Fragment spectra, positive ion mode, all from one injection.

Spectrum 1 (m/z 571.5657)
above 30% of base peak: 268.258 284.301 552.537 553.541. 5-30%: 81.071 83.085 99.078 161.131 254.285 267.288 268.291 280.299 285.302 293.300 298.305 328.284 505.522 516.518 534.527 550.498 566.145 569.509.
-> Small ions: 161.131 C12H17+, 83.085 C6H11+. tR 9.6 min.

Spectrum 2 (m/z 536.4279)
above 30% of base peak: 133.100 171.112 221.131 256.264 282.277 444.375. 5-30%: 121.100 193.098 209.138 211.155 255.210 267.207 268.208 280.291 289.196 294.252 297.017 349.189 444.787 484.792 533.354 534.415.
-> Small ions: 133.100 C10H13+, 121.100 C9H13+. tR 10.2 min.

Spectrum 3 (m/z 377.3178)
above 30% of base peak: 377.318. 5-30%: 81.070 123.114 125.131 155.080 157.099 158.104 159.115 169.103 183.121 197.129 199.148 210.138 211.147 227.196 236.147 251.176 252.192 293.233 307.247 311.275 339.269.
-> Composition C28H41+; not identified further. This scan alone may not settle the call. tR 8.9 min.

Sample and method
Source: Homo sapiens
Instrument: maXis
Study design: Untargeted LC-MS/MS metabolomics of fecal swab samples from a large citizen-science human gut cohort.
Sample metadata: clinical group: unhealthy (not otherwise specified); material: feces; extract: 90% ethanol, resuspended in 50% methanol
Data set: AmericanGut3K dataset
